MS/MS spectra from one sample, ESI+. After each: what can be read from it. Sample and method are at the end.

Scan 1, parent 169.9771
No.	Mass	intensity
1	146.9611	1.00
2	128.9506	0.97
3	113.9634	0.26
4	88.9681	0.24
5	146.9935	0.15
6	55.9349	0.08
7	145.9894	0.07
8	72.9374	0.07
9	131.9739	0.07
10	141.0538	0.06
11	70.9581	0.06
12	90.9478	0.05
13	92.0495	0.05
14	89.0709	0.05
Likely inorganic or metal-containing ion. Confidence 0.80. Retention 0.3 min.

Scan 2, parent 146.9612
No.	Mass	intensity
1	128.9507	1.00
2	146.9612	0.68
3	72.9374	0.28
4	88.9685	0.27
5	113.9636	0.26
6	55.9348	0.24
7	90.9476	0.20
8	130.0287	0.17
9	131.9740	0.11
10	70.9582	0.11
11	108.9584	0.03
Likely inorganic or metal-containing ion. Confidence 0.80. Retention 0.3 min.

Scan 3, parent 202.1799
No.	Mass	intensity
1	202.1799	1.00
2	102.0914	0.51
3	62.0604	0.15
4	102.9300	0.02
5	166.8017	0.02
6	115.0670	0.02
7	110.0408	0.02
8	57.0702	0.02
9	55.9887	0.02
[M+H]+ of C11H23NO2, probably 4-Hydroxy-1-(2-hydroxyethyl)-2,2,6,6-tetramethylpiperidine, CC1(C)CC(O)CC(C)(C)N1CCO. Likely class: Piperidines. Confidence 0.77. Retention 0.3 min.
Peak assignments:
- 202.1799 C11H24NO2+ (precursor)
- 102.0914 C5H12NO+
- 62.0604 C2H8NO+
Structure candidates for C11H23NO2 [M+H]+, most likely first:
- 4-Hydroxy-1-(2-hydroxyethyl)-2,2,6,6-tetramethylpiperidine, CC1(C)CC(O)CC(C)(C)N1CCO (0.77)
- 1-(2-hydroxyethyl)-2,2,5,6-tetramethylpiperidin-4-ol, CC1C(O)CC(C)(C)N(CCO)C1C (0.04)
- 1-(2-hydroxyethyl)-2,2,5,5-tetramethylpiperidin-4-ol, CC1(C)CN(CCO)C(C)(C)CC1O (0.04)
- other (0.15)

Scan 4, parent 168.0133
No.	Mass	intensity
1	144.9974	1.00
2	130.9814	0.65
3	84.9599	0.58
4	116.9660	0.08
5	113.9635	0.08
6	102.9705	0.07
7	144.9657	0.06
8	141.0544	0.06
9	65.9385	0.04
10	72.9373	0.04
Likely inorganic or metal-containing ion. Confidence 0.80. Retention 0.4 min.

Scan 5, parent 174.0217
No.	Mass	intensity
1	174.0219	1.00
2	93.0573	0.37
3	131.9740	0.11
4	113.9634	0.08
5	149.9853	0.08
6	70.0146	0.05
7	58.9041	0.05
Tentatively Metanilic acid, Nc1cccc(S(=O)(=O)O)c1 (C6H7NO3S, [M+H]+). Confidence 0.55. Retention 0.4 min.
Peak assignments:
- 174.0219 C6H8NO3S+ (precursor)
- 131.9740 C3H2NO3S+
- 113.9634 C3NO2S+
- 93.0573 C6H7N+•
Structure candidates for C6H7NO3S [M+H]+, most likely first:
- Metanilic acid, Nc1cccc(S(=O)(=O)O)c1 (0.55)
- Sulfanilic acid, Nc1ccc(S(=O)(=O)O)cc1 (0.05)
- other (0.40)

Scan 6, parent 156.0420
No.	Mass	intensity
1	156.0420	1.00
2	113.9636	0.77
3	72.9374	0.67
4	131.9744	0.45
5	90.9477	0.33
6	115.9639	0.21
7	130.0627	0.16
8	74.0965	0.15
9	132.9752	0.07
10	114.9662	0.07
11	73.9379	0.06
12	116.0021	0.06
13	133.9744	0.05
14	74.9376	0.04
Ion formula probably C8H7NNaO+. Another ion of the same compound would help confirm this. Some main peaks are unassigned, so the spectrum may be mixed. Retention 0.8 min.

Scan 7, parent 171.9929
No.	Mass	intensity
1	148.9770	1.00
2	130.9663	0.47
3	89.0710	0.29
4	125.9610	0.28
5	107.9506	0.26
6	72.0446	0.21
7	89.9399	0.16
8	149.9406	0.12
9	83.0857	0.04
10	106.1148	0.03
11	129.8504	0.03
Likely inorganic or metal-containing ion. Confidence 0.80. Retention 0.9 min.

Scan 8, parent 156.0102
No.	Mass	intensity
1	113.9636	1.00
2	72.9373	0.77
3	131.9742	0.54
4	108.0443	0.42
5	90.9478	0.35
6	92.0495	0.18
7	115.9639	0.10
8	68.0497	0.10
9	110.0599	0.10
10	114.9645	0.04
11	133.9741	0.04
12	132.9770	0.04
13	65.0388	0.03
Likely inorganic or metal-containing ion. Confidence 0.80. Retention 2.4 min.

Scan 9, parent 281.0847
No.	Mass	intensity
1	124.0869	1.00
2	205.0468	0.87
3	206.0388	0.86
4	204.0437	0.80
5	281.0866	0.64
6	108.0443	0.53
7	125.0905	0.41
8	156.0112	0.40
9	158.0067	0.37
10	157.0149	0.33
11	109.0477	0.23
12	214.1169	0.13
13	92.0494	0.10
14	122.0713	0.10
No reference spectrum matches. No formula scored well. Retention 2.4 min.

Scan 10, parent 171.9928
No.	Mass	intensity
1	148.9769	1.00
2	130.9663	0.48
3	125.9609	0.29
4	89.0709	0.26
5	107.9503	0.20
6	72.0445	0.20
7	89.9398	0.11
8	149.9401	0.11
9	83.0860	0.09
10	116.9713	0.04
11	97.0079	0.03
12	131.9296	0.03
Likely inorganic or metal-containing ion. Confidence 0.80. Retention 2.6 min.

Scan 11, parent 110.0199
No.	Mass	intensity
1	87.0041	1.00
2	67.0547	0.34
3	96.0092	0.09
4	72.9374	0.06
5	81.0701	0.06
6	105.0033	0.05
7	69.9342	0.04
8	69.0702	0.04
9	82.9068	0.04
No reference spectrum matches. No formula scored well. Retention 2.6 min.

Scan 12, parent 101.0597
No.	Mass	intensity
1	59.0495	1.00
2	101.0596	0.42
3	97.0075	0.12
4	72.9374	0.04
C5H9O2+; most likely C5H8O2 as [M+H]+. No structure assigned. Confidence 0.83. Retention 2.7 min.
Peak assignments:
- 101.0596 C5H9O2+ (precursor)
- 59.0495 C3H7O+
Structure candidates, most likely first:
- Acetylacetone, CC(=O)CC(C)=O as [M+H]+ (0.37)
- 3-hydroxyisovaleric acid, CC(C)(O)CC(=O)O as [M+H-H2O]+ (0.04)
- Isopropenyl acetate, C=C(C)OC(C)=O as [M+H]+ (0.04)
- other (0.55)

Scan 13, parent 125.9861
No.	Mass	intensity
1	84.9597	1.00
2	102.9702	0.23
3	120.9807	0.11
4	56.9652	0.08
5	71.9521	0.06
Reads as calcium adduct ion (CaC3H4NO2+). Confidence 0.65. Retention 2.8 min.

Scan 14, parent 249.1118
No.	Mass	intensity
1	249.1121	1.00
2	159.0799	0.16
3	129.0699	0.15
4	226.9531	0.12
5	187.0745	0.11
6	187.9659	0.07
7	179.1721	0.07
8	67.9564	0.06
Ion formula probably C14H17O4+. Confidence 0.89. Retention 2.8 min.
Peak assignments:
- 249.1121 C14H17O4+ (precursor)
- 187.0745 C12H11O2+
- 159.0799 C11H11O+
- 129.0699 C10H9+
Structure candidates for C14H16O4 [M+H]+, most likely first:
- CC1(CO)C=Cc2c(ccc3c2OCC(O)C3)O1 (0.12)
- C1=CC2(OCCO2)C2C1C1C=CC2C12OCCO2 (0.05)
- Pyriculariol, CC(O)C(O)C=CC=Cc1cccc(O)c1C=O (0.04)
- other (0.79)

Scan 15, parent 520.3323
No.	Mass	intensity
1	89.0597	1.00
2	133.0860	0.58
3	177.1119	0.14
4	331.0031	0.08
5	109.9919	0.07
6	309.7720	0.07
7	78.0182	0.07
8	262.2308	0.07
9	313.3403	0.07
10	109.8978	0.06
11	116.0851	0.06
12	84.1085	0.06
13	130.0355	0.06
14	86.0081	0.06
[M+NH4]+ of C22H46O12, probably undecaethylene glycol, OCCOCCOCCOCCOCCOCCOCCOCCOCCOCCOCCO. Likely class: Organooxygen compounds. This scan alone may not settle the call. Confidence 0.90. Retention 2.8 min.
Peak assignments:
- 177.1119 C8H17O4+ from *CCOCCOCCOCCO
- 133.0860 C6H13O3+ from *CCOCCOCCO
- 89.0597 C4H9O2+ from *CCOCCO
Structure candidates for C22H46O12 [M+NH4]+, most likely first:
- undecaethylene glycol, OCCOCCOCCOCCOCCOCCOCCOCCOCCOCCOCCO (0.90)
- other (0.10)

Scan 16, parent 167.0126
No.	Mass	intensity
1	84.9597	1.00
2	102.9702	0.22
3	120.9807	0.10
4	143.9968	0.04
Likely inorganic or metal-containing ion. Confidence 0.80. Retention 2.9 min.

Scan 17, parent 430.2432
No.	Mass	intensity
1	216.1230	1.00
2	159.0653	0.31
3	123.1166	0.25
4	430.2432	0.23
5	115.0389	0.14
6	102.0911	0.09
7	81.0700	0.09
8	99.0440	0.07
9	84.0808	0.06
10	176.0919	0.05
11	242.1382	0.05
[M+H]+ of C21H35NO8, probably COC(=O)CCC(=O)OCCN1C(C)(C)CC(OC(=O)CCC(=O)OC)CC1(C)C. Likely class: Carboxylic acids and derivatives. Confidence 0.78. Retention 3.1 min.
Peak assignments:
- 430.2432 C21H36NO8+ (precursor)
- 242.1382 C12H20NO4+
- 216.1230 C10H18NO4+
- 176.0919 C7H14NO4+
- 159.0653 C7H11O4+ from *CCOC(=O)CCC(=O)OC
- 123.1166 C9H15+
- 115.0389 C5H7O3+ from *C(=O)CCC(=O)OC
- 102.0911 C5H12NO+
- 99.0440 C5H7O2+
- 84.0808 C5H10N+ tetrahydropyridinium (piperidine type)
- 81.0700 C6H9+
Structure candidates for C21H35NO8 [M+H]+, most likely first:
- COC(=O)CCC(=O)OCCN1C(C)(C)CC(OC(=O)CCC(=O)OC)CC1(C)C (0.78)
- other (0.22)

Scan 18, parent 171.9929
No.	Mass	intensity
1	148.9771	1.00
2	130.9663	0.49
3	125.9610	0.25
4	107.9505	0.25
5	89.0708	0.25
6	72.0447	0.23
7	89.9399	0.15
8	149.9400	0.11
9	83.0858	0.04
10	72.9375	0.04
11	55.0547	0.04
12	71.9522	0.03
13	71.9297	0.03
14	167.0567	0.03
Likely inorganic or metal-containing ion. Confidence 0.80. Retention 3.1 min.

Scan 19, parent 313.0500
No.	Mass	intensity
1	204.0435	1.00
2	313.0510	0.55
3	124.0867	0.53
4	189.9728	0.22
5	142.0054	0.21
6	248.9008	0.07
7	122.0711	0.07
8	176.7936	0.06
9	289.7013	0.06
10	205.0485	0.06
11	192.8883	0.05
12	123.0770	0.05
Ion formula C12H14ClN4O2S+; adduct and structure open. Retention 3.4 min.

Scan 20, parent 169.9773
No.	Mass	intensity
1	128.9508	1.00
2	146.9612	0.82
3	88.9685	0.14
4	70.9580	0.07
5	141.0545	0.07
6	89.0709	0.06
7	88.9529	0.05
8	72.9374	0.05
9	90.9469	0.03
Likely inorganic or metal-containing ion. Confidence 0.80. Retention 4.0 min.

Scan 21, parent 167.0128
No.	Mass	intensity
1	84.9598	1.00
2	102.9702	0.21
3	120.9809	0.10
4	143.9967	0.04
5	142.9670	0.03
Reads as calcium adduct ion (CaC5H7N2O2+). Confidence 0.86. Retention 4.0 min.

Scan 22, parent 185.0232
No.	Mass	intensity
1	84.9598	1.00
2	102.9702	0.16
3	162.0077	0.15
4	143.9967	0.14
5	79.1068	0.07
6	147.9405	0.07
Reads as calcium adduct ion (CaC5H9N2O3+). Confidence 0.93. Retention 4.2 min.

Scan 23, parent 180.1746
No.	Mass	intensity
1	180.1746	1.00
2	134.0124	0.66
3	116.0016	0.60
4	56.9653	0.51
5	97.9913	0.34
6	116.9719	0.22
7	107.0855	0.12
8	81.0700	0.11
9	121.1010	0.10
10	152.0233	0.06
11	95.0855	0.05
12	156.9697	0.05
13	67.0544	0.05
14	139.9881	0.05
Ion formula C12H22N+; adduct and structure open. This scan alone may not settle the call. Some main peaks are unassigned, so the spectrum may be mixed. Retention 4.3 min.

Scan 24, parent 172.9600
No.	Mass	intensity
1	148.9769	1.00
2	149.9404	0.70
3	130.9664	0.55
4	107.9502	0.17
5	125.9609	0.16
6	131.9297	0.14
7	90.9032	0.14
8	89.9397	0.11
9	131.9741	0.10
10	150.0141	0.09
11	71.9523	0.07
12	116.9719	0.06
Likely inorganic or metal-containing ion. Confidence 0.80. Retention 4.9 min.

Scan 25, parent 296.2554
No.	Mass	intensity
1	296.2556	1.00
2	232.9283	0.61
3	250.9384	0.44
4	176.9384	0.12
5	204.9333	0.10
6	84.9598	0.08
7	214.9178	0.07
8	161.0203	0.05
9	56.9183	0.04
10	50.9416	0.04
Likely inorganic or metal-containing ion. Confidence 0.80. Retention 5.0 min.

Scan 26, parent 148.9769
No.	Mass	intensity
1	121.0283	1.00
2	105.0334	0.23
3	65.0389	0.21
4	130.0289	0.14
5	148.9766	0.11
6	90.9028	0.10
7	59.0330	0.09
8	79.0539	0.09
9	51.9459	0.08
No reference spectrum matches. No formula scored well. Retention 5.0 min.

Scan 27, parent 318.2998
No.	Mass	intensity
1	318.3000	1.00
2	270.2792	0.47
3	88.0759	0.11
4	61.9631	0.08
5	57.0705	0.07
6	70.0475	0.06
C18H40NO3+; most likely C18H39NO3 as [M+H]+. No structure assigned. Confidence 0.78. Retention 5.7 min.
Peak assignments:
- 318.3000 C18H40NO3+ (precursor)
- 270.2792 C17H36NO+
- 88.0759 C4H10NO+
- 57.0705 C4H9+
Structure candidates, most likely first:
- 2-hydroxyoctadecanoate, CCCCCCCCCCCCCCCCC(O)C(=O)O as [M+NH4]+ (0.15)
- N,N-bis(2-hydroxyethyl)tetradecan-1-amine oxide, CCCCCCCCCCCCCC[N+]([O-])(CCO)CCO as [M+H]+ (0.03)
- other (0.82)

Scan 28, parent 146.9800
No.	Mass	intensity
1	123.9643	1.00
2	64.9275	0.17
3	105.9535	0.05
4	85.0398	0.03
Likely inorganic or metal-containing ion. Confidence 0.65. Retention 5.9 min.

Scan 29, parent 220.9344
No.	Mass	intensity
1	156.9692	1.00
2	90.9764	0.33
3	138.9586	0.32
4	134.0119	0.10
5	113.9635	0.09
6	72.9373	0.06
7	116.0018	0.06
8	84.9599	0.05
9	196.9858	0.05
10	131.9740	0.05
Likely inorganic or metal-containing ion. Confidence 0.80. Retention 6.2 min.

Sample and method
Mass spectrometer: Q Exactive
Method: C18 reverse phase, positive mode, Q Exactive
Run type: blank
Data set: ONR Primary - Stool
Tags: metabolomics, GNPS, Humans, Sleep
